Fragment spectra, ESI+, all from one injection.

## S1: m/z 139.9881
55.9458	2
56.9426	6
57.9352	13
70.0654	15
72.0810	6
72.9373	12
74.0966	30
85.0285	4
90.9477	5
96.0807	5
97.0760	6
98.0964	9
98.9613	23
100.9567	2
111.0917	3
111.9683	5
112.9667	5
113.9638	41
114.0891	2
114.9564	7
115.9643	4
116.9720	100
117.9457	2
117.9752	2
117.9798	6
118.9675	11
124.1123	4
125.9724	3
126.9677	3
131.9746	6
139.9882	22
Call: Likely inorganic or metal-containing ion. It comes off at 301 s.

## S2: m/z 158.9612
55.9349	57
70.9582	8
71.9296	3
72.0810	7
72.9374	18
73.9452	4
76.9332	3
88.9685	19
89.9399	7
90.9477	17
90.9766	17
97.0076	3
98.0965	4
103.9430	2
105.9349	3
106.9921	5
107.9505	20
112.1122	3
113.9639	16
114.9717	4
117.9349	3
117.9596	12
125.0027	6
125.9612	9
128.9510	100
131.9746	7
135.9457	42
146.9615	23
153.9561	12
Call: Likely inorganic or metal-containing ion. It comes off at 305 s.

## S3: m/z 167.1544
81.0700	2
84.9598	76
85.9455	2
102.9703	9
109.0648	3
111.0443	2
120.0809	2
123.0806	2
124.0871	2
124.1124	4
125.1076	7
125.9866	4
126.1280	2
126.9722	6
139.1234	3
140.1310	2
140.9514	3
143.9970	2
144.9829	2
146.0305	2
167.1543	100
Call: Tentative composition C10H19N2+. The call may need more than this one scan. It comes off at 306 s.

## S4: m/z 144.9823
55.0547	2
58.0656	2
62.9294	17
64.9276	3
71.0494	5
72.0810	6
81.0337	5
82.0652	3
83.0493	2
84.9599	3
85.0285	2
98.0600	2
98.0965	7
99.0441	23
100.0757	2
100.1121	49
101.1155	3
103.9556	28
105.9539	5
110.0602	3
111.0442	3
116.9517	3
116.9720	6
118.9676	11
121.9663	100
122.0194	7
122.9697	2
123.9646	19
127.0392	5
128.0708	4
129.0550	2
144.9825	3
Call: Likely inorganic or metal-containing ion. This scan alone may not settle the call. It comes off at 306 s.

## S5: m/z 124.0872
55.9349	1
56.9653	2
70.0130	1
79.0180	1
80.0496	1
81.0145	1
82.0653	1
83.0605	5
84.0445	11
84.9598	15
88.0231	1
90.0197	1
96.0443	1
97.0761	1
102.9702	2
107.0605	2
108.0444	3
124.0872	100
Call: Precursor loses NH3 to 107.0605. Tentative composition C6H10N3+. The call may need more than this one scan. It comes off at 307 s.

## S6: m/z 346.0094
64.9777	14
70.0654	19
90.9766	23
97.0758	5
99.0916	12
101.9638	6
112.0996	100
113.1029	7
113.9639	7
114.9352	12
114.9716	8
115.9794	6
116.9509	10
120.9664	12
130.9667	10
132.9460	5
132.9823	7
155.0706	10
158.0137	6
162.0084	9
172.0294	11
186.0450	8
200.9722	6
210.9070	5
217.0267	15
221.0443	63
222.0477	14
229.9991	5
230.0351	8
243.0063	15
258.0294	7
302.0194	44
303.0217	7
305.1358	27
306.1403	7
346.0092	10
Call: Likely iron adduct ion: FeC10H14N2O8+. It comes off at 307 s.

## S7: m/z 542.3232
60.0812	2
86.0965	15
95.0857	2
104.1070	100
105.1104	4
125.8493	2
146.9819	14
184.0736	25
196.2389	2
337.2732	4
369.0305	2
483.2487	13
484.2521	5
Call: Fragments: 104.1070 C5H14NO+, 86.0965 C5H12N+. Ion C26H50NNaO7P+, likely [M+Na]+ of C26H50NO7P; structure open. Class: Glycerophospholipids. It comes off at 310 s.

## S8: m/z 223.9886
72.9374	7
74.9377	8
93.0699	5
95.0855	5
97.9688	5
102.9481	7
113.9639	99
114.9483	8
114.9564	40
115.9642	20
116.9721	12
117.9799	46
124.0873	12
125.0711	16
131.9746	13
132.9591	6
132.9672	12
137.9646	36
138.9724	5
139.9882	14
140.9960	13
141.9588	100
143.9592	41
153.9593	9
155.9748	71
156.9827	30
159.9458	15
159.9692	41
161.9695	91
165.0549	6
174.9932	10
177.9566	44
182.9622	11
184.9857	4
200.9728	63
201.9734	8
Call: Likely inorganic or metal-containing ion. It comes off at 310 s.

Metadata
Species: Homo sapiens
Instrument: Q Exactive
Study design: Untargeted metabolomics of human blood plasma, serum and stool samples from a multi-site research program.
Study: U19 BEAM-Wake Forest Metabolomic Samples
